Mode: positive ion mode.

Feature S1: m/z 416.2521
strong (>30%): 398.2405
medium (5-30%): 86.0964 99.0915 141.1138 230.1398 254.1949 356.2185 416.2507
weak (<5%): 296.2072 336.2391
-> Ion formula probably C18H34N5O6+. This spectrum alone may not be enough to confirm it. Confidence 0.55. RT = 157 s.
Annotated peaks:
  86.0964 C5H12N+
  99.0915 C5H11N2+
  141.1138 C6H13N4+
  254.1949 C12H24N5O+
  356.2185 C17H30N3O5+ loss of CH4N2O
  398.2405 C18H32N5O5+ loss of H2O
  416.2507 C18H34N5O6+ (precursor)

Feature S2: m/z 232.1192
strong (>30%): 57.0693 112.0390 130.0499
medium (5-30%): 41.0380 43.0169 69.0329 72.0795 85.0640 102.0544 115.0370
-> Ion C10H18NO5+, likely [M+H]+ of C10H17NO5; structure open. Class: Carboxylic acids and derivatives. Confidence 0.83. RT = 152 s.
Annotated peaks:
  41.0380 C3H5+
  43.0169 C2H3O+
  57.0693 C4H9+
  69.0329 C4H5O+
  72.0795 C4H10N+
  85.0640 C5H9O+
  102.0544 C4H8NO2+
  112.0390 C5H6NO2+
  130.0499 C5H8NO3+

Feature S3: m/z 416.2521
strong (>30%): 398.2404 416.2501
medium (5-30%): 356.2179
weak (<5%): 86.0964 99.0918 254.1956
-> No confident match or formula. RT = 155 s

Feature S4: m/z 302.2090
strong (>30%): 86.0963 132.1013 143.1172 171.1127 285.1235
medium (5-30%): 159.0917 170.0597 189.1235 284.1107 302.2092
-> Ion C14H28N3O4+, likely [M+H]+ of C14H27N3O4; structure open. Confidence 0.97. RT = 168 s.
Candidates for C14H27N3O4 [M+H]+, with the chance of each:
  CC(C)CC(N)C(=O)NCC(=O)NC(CC(C)C)C(=O)O, p=13%
  Leu-Gly-Ile, CCC(C)C(NC(=O)CNC(=O)C(N)CC(C)C)C(=O)O, p=8%
  Ile-Gly-Leu, CCC(C)C(N)C(=O)NCC(=O)NC(CC(C)C)C(=O)O, p=7%
  Ile-Gly-Ile, CCC(C)C(N)C(=O)NCC(=O)NC(C(=O)O)C(C)CC, p=5%
  not listed, p=67%
Annotated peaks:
  86.0963 C5H12N+
  132.1013 C6H14NO2+
  143.1172 C7H15N2O+
  159.0917 C10H11N2+
  171.1127 C8H15N2O2+
  189.1235 C8H17N2O3+
  302.2092 C14H28N3O4+ (precursor)

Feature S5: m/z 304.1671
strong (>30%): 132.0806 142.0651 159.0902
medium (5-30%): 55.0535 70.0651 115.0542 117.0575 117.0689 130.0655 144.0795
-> Ion C16H22N3O3+, likely [M+H]+ of C16H21N3O3; structure open. Confidence 0.79. RT = 158 s.
Candidates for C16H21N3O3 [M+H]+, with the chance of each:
  tryptophylvaline, CC(C)C(NC(=O)C(N)Cc1c[nH]c2ccccc12)C(=O)O, p=21%
  CC(C)(C)OC(=O)NC(Cc1c[nH]c2ccccc12)C(N)=O, p=4%
  Val-trp, CC(C)C(N)C(=O)NC(Cc1c[nH]c2ccccc12)C(=O)O, p=3%
  COC(=O)C(C)(C)NC(=O)C(N)Cc1c[nH]c2ccccc12 (in silico), p=3%
  not listed, p=69%
Annotated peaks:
  55.0535 C4H7+
  70.0651 C4H8N+
  115.0542 C9H7+
  117.0575 C8H7N+•
  117.0689 C9H9+
  130.0655 C9H8N+
  132.0806 C9H10N+
  142.0651 C10H8N+
  144.0795 C10H10N+
  159.0902 C10H11N2+

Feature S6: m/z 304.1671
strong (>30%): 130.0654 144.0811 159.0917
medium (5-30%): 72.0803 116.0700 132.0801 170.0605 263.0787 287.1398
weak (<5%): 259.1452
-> [M+H]+ of C16H21N3O3; probably tryptophylvaline, CC(C)C(NC(=O)C(N)Cc1c[nH]c2ccccc12)C(=O)O or a near isomer. Class: Carboxylic acids and derivatives. Confidence 0.74. RT = 158 s.
Candidates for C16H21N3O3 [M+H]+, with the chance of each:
  tryptophylvaline, CC(C)C(NC(=O)C(N)Cc1c[nH]c2ccccc12)C(=O)O, p=74%
  not listed, p=26%
Annotated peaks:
  72.0803 C4H10N+
  116.0700 C5H10NO2+
  130.0654 C9H8N+
  132.0801 C9H10N+
  144.0811 C10H10N+
  159.0917 C10H11N2+
  170.0605 C11H8NO+
  287.1398 C16H19N2O3+ loss of NH3

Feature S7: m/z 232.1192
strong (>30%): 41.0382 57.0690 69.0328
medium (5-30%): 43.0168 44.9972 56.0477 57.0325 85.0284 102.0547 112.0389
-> Ion C10H18NO5+, likely [M+H]+ of C10H17NO5; structure open. Confidence 0.87. RT = 152 s.
Annotated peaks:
  41.0382 C3H5+
  43.0168 C2H3O+
  44.9972 CHO2+
  57.0325 C3H5O+
  57.0690 C4H9+
  69.0328 C4H5O+
  85.0284 C4H5O2+
  102.0547 C4H8NO2+
  112.0389 C5H6NO2+

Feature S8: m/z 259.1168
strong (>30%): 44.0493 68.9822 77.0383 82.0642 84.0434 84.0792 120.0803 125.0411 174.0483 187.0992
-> Low-mass fragments fit 120.0803 C8H10N+, 77.0383 C6H5+, 44.0493 C2H6N+. RT = 149 s

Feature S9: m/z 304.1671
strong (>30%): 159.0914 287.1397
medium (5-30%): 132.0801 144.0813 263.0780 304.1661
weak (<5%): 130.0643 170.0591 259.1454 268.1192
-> [M+H]+ of C16H21N3O3; probably tryptophylvaline, CC(C)C(NC(=O)C(N)Cc1c[nH]c2ccccc12)C(=O)O or a near isomer. Class: Carboxylic acids and derivatives. Confidence 0.72. RT = 158 s.
Candidates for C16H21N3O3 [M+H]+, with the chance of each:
  tryptophylvaline, CC(C)C(NC(=O)C(N)Cc1c[nH]c2ccccc12)C(=O)O, p=72%
  not listed, p=28%
Annotated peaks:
  130.0643 C9H8N+
  132.0801 C9H10N+
  144.0813 C10H10N+
  159.0914 C10H11N2+
  170.0591 C11H8NO+
  287.1397 C16H19N2O3+ loss of NH3
  304.1661 C16H22N3O3+ (precursor)

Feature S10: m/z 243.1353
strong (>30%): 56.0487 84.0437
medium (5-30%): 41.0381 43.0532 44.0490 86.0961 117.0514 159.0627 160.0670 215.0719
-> Ion formula probably C11H19N2O4+. Confidence 0.81. RT = 159 s.
Candidates, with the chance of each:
  Pyroglutamylleucine, CC(C)CC(NC(=O)C1CCC(=O)N1)C(=O)O as [M+H]+, p=15%
  CC(C)CC1NC(=O)C(CCC(=O)O)NC1=O as [M+H]+, p=4%
  Glu-Leu, CC(C)CC(NC(=O)C(N)CCC(=O)O)C(=O)O as [M+H-H2O]+, p=3%
  not listed, p=78%
Annotated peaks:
  41.0381 C3H5+
  43.0532 C3H7+
  44.0490 C2H6N+
  56.0487 C3H6N+
  84.0437 C4H6NO+
  86.0961 C5H12N+

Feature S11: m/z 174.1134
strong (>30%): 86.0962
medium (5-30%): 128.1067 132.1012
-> [M+H]+ of C8H15NO3; a weak lead is N-acetyl-l-leucine, CC(=O)NC(CC(C)C)C(=O)O or something close to it. Confidence 0.63. RT = 170 s.
Candidates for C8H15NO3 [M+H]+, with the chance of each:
  N-acetyl-l-leucine, CC(=O)NC(CC(C)C)C(=O)O, p=63%
  N-Acetyl-allo-isoleucine, CCC(C)C(NC(C)=O)C(=O)O, p=6%
  N-acetyl-d-norleucine, CCCCC(NC(C)=O)C(=O)O, p=6%
  not listed, p=25%
Annotated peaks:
  86.0962 C5H12N+ loss of C3H4O3
  128.1067 C7H14NO+ loss of CH2O2
  132.1012 C6H14NO2+ loss of C2H2O

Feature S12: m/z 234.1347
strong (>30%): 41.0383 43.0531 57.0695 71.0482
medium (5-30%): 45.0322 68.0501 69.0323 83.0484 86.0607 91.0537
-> Ion C10H20NO5+, likely [M+H]+ of C10H19NO5; structure open. Confidence 0.83. RT = 156 s.
Annotated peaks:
  41.0383 C3H5+
  43.0531 C3H7+
  45.0322 C2H5O+
  57.0695 C4H9+
  68.0501 C4H6N+
  69.0323 C4H5O+
  71.0482 C4H7O+
  83.0484 C5H7O+
  86.0607 C4H8NO+
  91.0537 C7H7+

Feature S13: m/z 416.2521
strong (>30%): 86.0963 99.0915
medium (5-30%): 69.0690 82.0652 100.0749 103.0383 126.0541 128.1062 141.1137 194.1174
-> Low-mass fragments fit 103.0383 C4H7O3+, 99.0915 C5H11N2+, 86.0963 C5H12N+, 82.0652 C5H8N+, 69.0690 C5H9+. RT = 157 s

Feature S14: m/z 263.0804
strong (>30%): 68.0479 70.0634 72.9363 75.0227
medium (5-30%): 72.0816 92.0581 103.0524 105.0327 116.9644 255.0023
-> The ion is C14H12N2NaO2+. Another ion of the same compound would help confirm this. RT = 167 s

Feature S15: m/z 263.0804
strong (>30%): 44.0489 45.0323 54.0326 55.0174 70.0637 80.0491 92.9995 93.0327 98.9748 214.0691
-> The ion is C14H12N2NaO2+. Another ion of the same compound would help confirm this. RT = 169 s

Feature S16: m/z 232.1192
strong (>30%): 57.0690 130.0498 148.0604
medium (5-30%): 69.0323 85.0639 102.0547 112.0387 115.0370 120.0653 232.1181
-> Ion C10H18NO5+, likely [M+H]+ of C10H17NO5; structure open. Confidence 0.86. RT = 151 s.
Annotated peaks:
  57.0690 C4H9+
  69.0323 C4H5O+
  85.0639 C5H9O+
  102.0547 C4H8NO2+
  112.0387 C5H6NO2+
  120.0653 C4H10NO3+
  130.0498 C5H8NO3+
  148.0604 C5H10NO4+ loss of C5H8O
  232.1181 C10H18NO5+ (precursor)

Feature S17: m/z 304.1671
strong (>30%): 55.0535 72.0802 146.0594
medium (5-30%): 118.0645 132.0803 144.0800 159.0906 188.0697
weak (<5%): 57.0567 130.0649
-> [M+H]+ of C16H21N3O3; probably Val-trp, CC(C)C(N)C(=O)NC(Cc1c[nH]c2ccccc12)C(=O)O or a near isomer. Confidence 0.85. RT = 165 s.
Candidates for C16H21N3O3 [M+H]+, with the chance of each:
  Val-trp, CC(C)C(N)C(=O)NC(Cc1c[nH]c2ccccc12)C(=O)O, p=85%
  not listed, p=15%
Annotated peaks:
  55.0535 C4H7+
  72.0802 C4H10N+
  118.0645 C8H8N+
  130.0649 C9H8N+
  132.0803 C9H10N+
  144.0800 C10H10N+
  146.0594 C9H8NO+
  159.0906 C10H11N2+
  188.0697 C11H10NO2+

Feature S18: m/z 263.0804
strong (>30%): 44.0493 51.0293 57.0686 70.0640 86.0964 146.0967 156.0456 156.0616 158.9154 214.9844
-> Ion formula probably C14H12N2NaO2+. Another ion of the same compound would help confirm this. RT = 162 s

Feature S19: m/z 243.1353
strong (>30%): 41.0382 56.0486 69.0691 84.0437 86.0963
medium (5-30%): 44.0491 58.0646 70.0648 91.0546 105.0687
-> Ion C11H19N2O4+, likely [M+H]+ of C11H18N2O4; structure open. Class: Carboxylic acids and derivatives. Confidence 0.71. RT = 153 s.
Candidates, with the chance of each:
  Pyroglutamylleucine, CC(C)CC(NC(=O)C1CCC(=O)N1)C(=O)O as [M+H]+, p=16%
  CC(C)CC1NC(=O)C(CCC(=O)O)NC1=O as [M+H]+, p=4%
  Glu-Leu, CC(C)CC(NC(=O)C(N)CCC(=O)O)C(=O)O as [M+H-H2O]+, p=3%
  not listed, p=77%
Annotated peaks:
  41.0382 C3H5+
  44.0491 C2H6N+
  56.0486 C3H6N+
  58.0646 C3H8N+
  69.0691 C5H9+
  70.0648 C4H8N+
  84.0437 C4H6NO+
  86.0963 C5H12N+
  91.0546 C7H7+
  105.0687 C8H9+

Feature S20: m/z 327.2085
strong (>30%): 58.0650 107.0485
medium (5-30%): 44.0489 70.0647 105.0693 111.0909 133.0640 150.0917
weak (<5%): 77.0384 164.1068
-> Tentatively CN1CC(Cc2ccc(O)cc2)N(C)CC1Cc1ccc(O)cc1 (C20H26N2O2, [M+H]+). Confidence 0.64. RT = 171 s.
Candidates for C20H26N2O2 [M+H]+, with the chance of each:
  CN1CC(Cc2ccc(O)cc2)N(C)CC1Cc1ccc(O)cc1, p=64%
  not listed, p=36%
Annotated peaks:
  44.0489 C2H6N+
  58.0650 C3H8N+
  70.0647 C4H8N+
  105.0693 C8H9+
  107.0485 C7H7O+
  111.0909 C6H11N2+
  133.0640 C9H9O+
  150.0917 C9H12NO+
  164.1068 C10H14NO+

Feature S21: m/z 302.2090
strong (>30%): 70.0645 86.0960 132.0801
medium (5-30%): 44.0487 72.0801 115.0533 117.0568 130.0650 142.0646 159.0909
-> Ion C14H28N3O4+, likely [M+H]+ of C14H27N3O4; structure open. A better scan would help confirm this. Confidence 0.90. RT = 168 s.
Candidates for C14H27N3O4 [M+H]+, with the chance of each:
  Gly-Ile-Ile, CCC(C)C(NC(=O)C(NC(=O)CN)C(C)CC)C(=O)O, p=11%
  not listed, p=89%
Annotated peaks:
  44.0487 C2H6N+
  70.0645 C4H8N+
  72.0801 C4H10N+
  86.0960 C5H12N+
  115.0533 C9H7+
  117.0568 C8H7N+•
  130.0650 C9H8N+
  132.0801 C9H10N+
  142.0646 C10H8N+
  159.0909 C10H11N2+

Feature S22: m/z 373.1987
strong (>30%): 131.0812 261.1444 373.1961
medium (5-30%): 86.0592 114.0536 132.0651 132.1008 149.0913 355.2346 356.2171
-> Ion C17H29N2O7+, likely [M+H]+ of C17H28N2O7; structure open. A better scan would help confirm this. Confidence 0.87. RT = 154 s.
Candidates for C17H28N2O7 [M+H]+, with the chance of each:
  CC(=CC(=O)N(O)CCCC(N)C(=O)OCCC(C)=CC(=O)O)CCO (in silico), p=12%
  not listed, p=88%
Annotated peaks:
  86.0592 C4H8NO+
  114.0536 C5H8NO2+
  131.0812 C5H11N2O2+
  132.0651 C5H10NO3+
  132.1008 C6H14NO2+
  149.0913 C5H13N2O3+
  261.1444 C11H21N2O5+
  373.1961 C17H29N2O7+ (precursor)

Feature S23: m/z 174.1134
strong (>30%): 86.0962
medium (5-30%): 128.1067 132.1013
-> [M+H]+ of C8H15NO3; a weak lead is N-acetyl-l-leucine, CC(=O)NC(CC(C)C)C(=O)O or something close to it. Confidence 0.63. RT = 169 s.
Candidates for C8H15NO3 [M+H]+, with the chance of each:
  N-acetyl-l-leucine, CC(=O)NC(CC(C)C)C(=O)O, p=63%
  N-Acetyl-allo-isoleucine, CCC(C)C(NC(C)=O)C(=O)O, p=6%
  N-acetyl-d-norleucine, CCCCC(NC(C)=O)C(=O)O, p=6%
  not listed, p=25%
Annotated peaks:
  86.0962 C5H12N+ loss of C3H4O3
  128.1067 C7H14NO+ loss of CH2O2
  132.1013 C6H14NO2+ loss of C2H2O

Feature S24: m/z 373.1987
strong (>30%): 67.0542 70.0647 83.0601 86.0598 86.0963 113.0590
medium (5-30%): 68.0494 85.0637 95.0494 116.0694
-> Ion C17H29N2O7+, likely [M+H]+ of C17H28N2O7; structure open. A better scan would help confirm this. Confidence 0.87. RT = 154 s.
Candidates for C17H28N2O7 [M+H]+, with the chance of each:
  CC(=CC(=O)N(O)CCCC(N)C(=O)OCCC(C)=CC(=O)O)CCO (in silico), p=12%
  not listed, p=88%
Annotated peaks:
  67.0542 C5H7+
  68.0494 C4H6N+
  70.0647 C4H8N+
  83.0601 C4H7N2+
  85.0637 C5H9O+
  86.0598 C4H8NO+
  86.0963 C5H12N+
  95.0494 C6H7O+
  113.0590 C6H9O2+
  116.0694 C5H10NO2+

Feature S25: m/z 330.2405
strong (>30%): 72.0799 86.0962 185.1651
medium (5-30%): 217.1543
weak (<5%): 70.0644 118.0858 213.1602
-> Ion C16H32N3O4+, likely [M+H]+ of C16H31N3O4; structure open. Confidence 0.99. RT = 150 s.
Candidates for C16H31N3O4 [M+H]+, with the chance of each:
  Leu-Val-Val, CC(C)CC(N)C(=O)NC(C(=O)NC(C(=O)O)C(C)C)C(C)C, p=11%
  Ile-Val-Val, CCC(C)C(N)C(=O)NC(C(=O)NC(C(=O)O)C(C)C)C(C)C, p=5%
  Val-Ile-Val, CCC(C)C(NC(=O)C(N)C(C)C)C(=O)NC(C(=O)O)C(C)C, p=5%
  Val-Leu-Val, CC(C)CC(NC(=O)C(N)C(C)C)C(=O)NC(C(=O)O)C(C)C, p=3%
  not listed, p=76%
Annotated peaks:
  70.0644 C4H8N+
  72.0799 C4H10N+
  86.0962 C5H12N+
  185.1651 C10H21N2O+
  213.1602 C11H21N2O2+
  217.1543 C10H21N2O3+

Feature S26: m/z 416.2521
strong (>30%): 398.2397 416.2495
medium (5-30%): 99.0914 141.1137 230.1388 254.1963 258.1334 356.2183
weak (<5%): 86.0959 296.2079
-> Ranked ion formulas (unconfirmed): C18H34N5O6+ 0.38. Losses from the precursor: H2O to 398.2397. Low-mass fragments fit 99.0914 C5H11N2+. RT = 155 s

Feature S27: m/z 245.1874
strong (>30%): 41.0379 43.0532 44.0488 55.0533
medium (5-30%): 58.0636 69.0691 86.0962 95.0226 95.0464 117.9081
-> [M+H]+ of C12H24N2O3; a weak lead is Leucylleucine, CC(C)CC(N)C(=O)NC(CC(C)C)C(=O)O or something close to it. Class: Carboxylic acids and derivatives. Confidence 0.65. RT = 155 s.
Candidates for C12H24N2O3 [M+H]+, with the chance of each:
  Leucylleucine, CC(C)CC(N)C(=O)NC(CC(C)C)C(=O)O, p=65%
  H-Leu-Ile-OH, CCC(C)C(NC(=O)C(N)CC(C)C)C(=O)O, p=4%
  not listed, p=31%
Annotated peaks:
  41.0379 C3H5+
  43.0532 C3H7+
  44.0488 C2H6N+
  55.0533 C4H7+
  69.0691 C5H9+
  86.0962 C5H12N+
  95.0226 C4H3N2O+

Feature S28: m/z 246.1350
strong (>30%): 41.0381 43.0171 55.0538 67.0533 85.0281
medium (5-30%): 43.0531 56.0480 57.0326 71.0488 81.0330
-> Ion C11H20NO5+, likely [M+H]+ of C11H19NO5; structure open. Confidence 0.76. RT = 153 s.
Annotated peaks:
  41.0381 C3H5+
  43.0171 C2H3O+
  43.0531 C3H7+
  55.0538 C4H7+
  57.0326 C3H5O+
  67.0533 C5H7+
  71.0488 C4H7O+
  81.0330 C5H5O+
  85.0281 C4H5O2+

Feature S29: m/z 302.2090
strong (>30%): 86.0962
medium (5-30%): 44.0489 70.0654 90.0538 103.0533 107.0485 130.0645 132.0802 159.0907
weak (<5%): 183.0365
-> Ion C14H28N3O4+, likely [M+H]+ of C14H27N3O4; structure open. Confidence 0.81. RT = 172 s.
Candidates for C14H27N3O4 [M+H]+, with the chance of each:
  CC(C)CC(N)C(=O)NCC(=O)NC(CC(C)C)C(=O)O, p=14%
  Leu-Ala-Val, CC(C)CC(N)C(=O)NC(C)C(=O)NC(C(=O)O)C(C)C, p=14%
  Leu-Gly-Ile, CCC(C)C(NC(=O)CNC(=O)C(N)CC(C)C)C(=O)O, p=11%
  Ile-Gly-Ile, CCC(C)C(N)C(=O)NCC(=O)NC(C(=O)O)C(C)CC, p=10%
  Ile-Gly-Leu, CCC(C)C(N)C(=O)NCC(=O)NC(CC(C)C)C(=O)O, p=6%
  not listed, p=45%
Annotated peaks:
  44.0489 C2H6N+
  70.0654 C4H8N+
  86.0962 C5H12N+
  90.0538 C3H8NO2+
  103.0533 C8H7+
  107.0485 C7H7O+
  130.0645 C9H8N+
  132.0802 C9H10N+
  159.0907 C10H11N2+

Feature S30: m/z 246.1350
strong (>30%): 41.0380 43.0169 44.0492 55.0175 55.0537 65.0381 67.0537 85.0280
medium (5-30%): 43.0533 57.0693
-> Ion C11H20NO5+, likely [M+H]+ of C11H19NO5; structure open. Confidence 0.78. RT = 151 s.
Annotated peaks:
  41.0380 C3H5+
  43.0169 C2H3O+
  43.0533 C3H7+
  44.0492 C2H6N+
  55.0175 C3H3O+
  55.0537 C4H7+
  57.0693 C4H9+
  65.0381 C5H5+
  67.0537 C5H7+
  85.0280 C4H5O2+

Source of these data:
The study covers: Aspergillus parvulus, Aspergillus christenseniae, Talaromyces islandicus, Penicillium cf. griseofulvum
MS platform: 6545 Q-TOF LC/MS
Study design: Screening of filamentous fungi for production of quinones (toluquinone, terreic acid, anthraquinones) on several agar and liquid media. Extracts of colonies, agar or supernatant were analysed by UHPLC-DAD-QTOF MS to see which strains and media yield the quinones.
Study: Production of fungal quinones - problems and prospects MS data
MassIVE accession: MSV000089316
